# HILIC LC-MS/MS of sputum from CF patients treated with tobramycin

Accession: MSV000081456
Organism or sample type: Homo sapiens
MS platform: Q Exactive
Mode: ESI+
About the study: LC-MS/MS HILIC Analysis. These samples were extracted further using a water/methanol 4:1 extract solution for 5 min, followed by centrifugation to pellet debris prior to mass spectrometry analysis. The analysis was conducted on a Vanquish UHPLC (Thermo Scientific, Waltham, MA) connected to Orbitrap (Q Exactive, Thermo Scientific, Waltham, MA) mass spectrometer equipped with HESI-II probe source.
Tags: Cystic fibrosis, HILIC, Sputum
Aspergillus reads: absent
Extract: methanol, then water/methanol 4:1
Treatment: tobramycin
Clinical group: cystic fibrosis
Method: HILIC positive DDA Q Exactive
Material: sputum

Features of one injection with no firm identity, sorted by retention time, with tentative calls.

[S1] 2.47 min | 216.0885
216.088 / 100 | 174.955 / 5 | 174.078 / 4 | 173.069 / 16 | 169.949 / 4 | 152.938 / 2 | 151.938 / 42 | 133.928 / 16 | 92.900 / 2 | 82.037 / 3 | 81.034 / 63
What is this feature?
Likely kinetin, c1coc(CNc2[nH]cnc3ncnc2-3)c1 or a close isomer (C10H9N5O, [M+H]+). (p = 0.79).
Peaks:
216.088 C10H10N5O+ precursor
174.078 C8H8N5+ loss of C2H2O
173.069 C8H7N5+•
81.034 C5H5O+
Structure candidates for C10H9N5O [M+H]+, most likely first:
kinetin, c1coc(CNc2[nH]cnc3ncnc2-3)c1 37%
N-(furan-2-ylmethyl)-1H-pyrazolo[5,4-d]pyrimidin-4-amine, c1coc(CN=c2ncnc3[nH][nH]cc2-3)c1 4%
3-(furan-2-ylmethyl)-7H-purin-6-imine, N=c1ncn(Cc2ccco2)c2nc[nH]c12 4%
something else 55%

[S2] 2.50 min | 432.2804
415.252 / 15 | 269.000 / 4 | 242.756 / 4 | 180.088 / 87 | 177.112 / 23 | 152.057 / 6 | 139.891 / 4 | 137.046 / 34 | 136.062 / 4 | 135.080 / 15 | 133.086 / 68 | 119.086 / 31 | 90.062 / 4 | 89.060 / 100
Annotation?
Likely Nonaethylene glycol, OCCOCCOCCOCCOCCOCCOCCOCCOCCO (C18H38O10, [M+NH4]+). Class: Organooxygen compounds. A better scan would help confirm this. (p = 0.85).
Peaks:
177.112 C8H17O4+ (piece *CCOCCOCCOCCO)
135.080 C9H11O+
133.086 C6H13O3+ (piece *CCOCCOCCO)
119.086 C9H11+
89.060 C4H9O2+ (piece *CCOCCO)
Structure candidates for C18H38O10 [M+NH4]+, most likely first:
Nonaethylene glycol, OCCOCCOCCOCCOCCOCCOCCOCCOCCO 85%
something else 15%

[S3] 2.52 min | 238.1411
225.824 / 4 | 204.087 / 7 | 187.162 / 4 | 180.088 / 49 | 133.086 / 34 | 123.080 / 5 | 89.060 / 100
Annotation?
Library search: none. Formula: undetermined. Fragments with one fitting formula: 133.086 C6H13O3+, 89.060 C4H9O2+. Commonly read as 133.086 (polyethylene glycol unit), 89.060 (polyethylene glycol unit), though other structures fit.

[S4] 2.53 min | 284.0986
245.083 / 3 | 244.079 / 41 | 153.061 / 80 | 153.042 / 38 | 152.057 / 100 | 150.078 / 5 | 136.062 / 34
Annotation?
[M+H]+ of C10H13N5O5; a weak lead is Guanosine, Nc1nc2c(ncn2C2OC(CO)C(O)C2O)c(=O)[nH]1 or something close to it. Class: Purine nucleosides. (p = 0.69).
Peaks:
244.079 C8H12N4O5+•
153.042 C7H7NO3+•
152.057 C5H6N5O+
150.078 C6H8N5+
136.062 C5H6N5+

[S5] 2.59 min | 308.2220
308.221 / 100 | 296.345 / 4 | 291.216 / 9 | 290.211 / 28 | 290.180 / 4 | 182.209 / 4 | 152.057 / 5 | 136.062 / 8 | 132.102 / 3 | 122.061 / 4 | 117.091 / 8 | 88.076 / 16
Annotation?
Ion formula probably C18H30NO3+. A better scan would help confirm this. (p = 0.84).
Peaks:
308.221 C18H30NO3+ precursor
290.211 C18H28NO2+ loss of H2O
132.102 C6H14NO2+
117.091 C6H13O2+
88.076 C4H10NO+
Structure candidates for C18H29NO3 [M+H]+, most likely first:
O=C(O)CC1(CN2CC3(CCCCC3)CC2=O)CCCCC1 12%
1-hydroxy-12-(5-hydroxy-6-methylpyridin-2-yl)dodecan-6-one, Cc1nc(CCCCCCC(=O)CCCCCO)ccc1O 5%
something else 83%

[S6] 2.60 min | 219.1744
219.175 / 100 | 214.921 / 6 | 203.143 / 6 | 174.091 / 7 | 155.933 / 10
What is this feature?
Ion formula probably C15H23O+.

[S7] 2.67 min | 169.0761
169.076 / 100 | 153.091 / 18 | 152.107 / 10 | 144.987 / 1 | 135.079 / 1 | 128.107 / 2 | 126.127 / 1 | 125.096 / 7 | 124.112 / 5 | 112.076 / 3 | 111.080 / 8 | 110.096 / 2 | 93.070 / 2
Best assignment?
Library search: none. Formula: undetermined. Fragments with one fitting formula: 93.070 C7H9+.

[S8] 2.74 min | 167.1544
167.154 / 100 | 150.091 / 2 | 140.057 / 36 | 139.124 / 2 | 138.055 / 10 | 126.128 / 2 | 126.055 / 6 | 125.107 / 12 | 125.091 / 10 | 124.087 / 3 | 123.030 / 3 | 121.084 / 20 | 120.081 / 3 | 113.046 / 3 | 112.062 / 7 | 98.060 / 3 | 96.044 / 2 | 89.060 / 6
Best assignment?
The ion is C10H19N2+. A better scan would help confirm this.

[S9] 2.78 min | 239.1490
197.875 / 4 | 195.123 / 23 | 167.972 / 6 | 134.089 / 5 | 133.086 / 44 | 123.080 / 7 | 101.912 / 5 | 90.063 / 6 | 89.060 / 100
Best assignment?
[M+H]+ of C10H22O6; best candidate, uncertain: pentaethylene glycol, OCCOCCOCCOCCOCCO. Class: Organooxygen compounds. (p = 0.60).
Peaks:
195.123 C8H19O5+ loss of C2H4O
133.086 C6H13O3+
123.080 C8H11O+
89.060 C4H9O2+
Structure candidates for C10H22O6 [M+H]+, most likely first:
pentaethylene glycol, OCCOCCOCCOCCOCCO 60%
something else 40%

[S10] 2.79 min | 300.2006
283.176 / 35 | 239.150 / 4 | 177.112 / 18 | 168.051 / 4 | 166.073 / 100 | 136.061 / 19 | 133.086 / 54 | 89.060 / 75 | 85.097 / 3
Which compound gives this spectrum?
The ion is C12H30NO7+. (p = 0.92).
Peaks:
283.176 C12H27O7+ loss of NH3
133.086 C6H13O3+
89.060 C4H9O2+

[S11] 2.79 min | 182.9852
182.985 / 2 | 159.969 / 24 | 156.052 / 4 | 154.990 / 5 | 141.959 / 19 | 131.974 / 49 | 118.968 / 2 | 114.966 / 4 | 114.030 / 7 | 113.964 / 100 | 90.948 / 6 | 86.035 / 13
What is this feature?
Reads as inorganic or metal-containing ion. (p = 0.80)

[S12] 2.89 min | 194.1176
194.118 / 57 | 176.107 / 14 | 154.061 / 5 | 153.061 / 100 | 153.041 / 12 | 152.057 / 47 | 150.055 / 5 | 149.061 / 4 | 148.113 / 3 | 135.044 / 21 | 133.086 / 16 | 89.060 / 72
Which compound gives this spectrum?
The ion is C11H16NO2+. Much of the strong signal is not assigned to this ion.

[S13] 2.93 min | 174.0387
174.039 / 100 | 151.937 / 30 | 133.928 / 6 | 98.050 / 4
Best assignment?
Reads as inorganic or metal-containing ion. A better scan would help confirm this. (p = 0.78)

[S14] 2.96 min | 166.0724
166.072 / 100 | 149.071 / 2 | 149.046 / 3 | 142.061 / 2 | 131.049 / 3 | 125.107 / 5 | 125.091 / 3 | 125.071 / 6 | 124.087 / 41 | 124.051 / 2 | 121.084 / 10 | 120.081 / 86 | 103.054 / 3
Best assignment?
Ion formula probably C6H8N5O+. Much of the strong signal is not assigned to this ion.

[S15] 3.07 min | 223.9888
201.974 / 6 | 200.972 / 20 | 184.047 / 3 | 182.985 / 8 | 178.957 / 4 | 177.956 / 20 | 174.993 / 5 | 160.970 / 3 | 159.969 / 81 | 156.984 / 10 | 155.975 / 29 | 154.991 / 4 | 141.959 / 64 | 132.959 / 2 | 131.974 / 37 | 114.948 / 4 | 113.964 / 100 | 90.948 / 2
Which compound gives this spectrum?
Reads as inorganic or metal-containing ion. (p = 0.80)

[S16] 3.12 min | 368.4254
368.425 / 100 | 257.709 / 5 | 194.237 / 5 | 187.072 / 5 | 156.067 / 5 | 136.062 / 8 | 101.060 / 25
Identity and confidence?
Ion formula probably C25H54N+.

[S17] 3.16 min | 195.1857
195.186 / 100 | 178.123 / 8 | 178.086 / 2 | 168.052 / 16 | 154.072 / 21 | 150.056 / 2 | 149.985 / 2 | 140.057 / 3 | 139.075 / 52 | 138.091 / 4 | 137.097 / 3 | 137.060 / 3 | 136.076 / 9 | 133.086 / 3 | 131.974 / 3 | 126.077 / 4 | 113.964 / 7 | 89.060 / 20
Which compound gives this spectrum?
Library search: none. Formula: undetermined.

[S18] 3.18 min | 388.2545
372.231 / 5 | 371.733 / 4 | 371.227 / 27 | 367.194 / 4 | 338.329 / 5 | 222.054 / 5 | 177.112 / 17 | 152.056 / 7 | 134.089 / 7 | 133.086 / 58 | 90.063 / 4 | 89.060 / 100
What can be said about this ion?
[M+NH4]+ of C16H34O9; best candidate, uncertain: Octaethylene glycol, OCCOCCOCCOCCOCCOCCOCCOCCO. Class: Organooxygen compounds. (p = 0.69).
Peaks:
371.227 C16H35O9+ loss of NH3
177.112 C8H17O4+
133.086 C6H13O3+
89.060 C4H9O2+
Structure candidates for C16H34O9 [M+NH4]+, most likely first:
Octaethylene glycol, OCCOCCOCCOCCOCCOCCOCCOCCO 69%
something else 31%

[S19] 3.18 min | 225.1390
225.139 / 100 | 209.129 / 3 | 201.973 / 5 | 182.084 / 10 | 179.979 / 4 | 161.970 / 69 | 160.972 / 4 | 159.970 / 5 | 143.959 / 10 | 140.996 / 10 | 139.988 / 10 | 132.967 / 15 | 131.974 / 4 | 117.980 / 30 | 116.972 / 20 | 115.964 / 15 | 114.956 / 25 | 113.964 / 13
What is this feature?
Reads as inorganic or metal-containing ion. (p = 0.80)

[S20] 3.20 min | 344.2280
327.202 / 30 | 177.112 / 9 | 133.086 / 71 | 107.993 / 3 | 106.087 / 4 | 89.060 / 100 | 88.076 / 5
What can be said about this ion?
[M+NH4]+ of C14H30O8; best candidate, uncertain: heptaethylene glycol, OCCOCCOCCOCCOCCOCCOCCO. Class: Organooxygen compounds. (p = 0.66).
Peaks:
327.202 C14H31O8+ loss of NH3
177.112 C8H17O4+
133.086 C6H13O3+
89.060 C4H9O2+
Structure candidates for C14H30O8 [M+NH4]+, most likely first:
heptaethylene glycol, OCCOCCOCCOCCOCCOCCOCCO 66%
something else 34%

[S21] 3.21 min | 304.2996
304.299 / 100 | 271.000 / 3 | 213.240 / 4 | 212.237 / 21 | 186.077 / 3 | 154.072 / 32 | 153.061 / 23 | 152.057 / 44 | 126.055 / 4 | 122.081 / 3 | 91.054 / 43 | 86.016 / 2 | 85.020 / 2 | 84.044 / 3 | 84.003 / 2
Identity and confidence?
Likely Benzododecinium, CCCCCCCCCCCC[N+](C)(C)Cc1ccccc1 or a close isomer (C21H38N, [M]+).

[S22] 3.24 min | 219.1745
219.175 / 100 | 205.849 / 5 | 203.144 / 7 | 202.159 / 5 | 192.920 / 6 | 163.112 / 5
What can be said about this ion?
The ion is C15H23O+.

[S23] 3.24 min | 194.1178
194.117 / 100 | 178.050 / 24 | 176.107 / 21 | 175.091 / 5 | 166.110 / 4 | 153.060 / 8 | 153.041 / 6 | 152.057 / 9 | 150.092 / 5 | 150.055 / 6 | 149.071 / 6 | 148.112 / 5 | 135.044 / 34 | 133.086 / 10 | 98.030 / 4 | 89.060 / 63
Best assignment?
The ion is C11H16NO2+. A better scan would help confirm this. (p = 0.97).
Peaks:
194.117 C11H16NO2+ precursor
176.107 C11H14NO+ loss of H2O
150.092 C9H12NO+ loss of C2H4O
150.055 C8H8NO2+ loss of C3H8
148.112 C10H14N+ loss of CH2O2
135.044 C8H7O2+ loss of C3H9N
Structure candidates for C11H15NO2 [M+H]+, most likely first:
3,4-Methylenedioxy-N-methylamphetamine (MDMA), CNC(C)Cc1ccc2c(c1)OCO2 4%
1,3-Benzodioxolylbutanamine, CCC(N)Cc1ccc2c(c1)OCO2 4%
3,4-Methylenedioxyphentermine, CC(C)(N)Cc1ccc2c(c1)OCO2 3%
something else 89%

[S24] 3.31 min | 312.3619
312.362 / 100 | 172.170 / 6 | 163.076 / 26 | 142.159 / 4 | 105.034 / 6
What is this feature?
Ion formula probably C21H46N+. A better scan would help confirm this.

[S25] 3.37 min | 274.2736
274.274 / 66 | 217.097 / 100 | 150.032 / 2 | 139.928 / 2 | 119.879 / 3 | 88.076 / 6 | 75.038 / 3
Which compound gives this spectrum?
Ion formula probably C16H36NO2+. Much of the strong signal is not assigned to this ion.
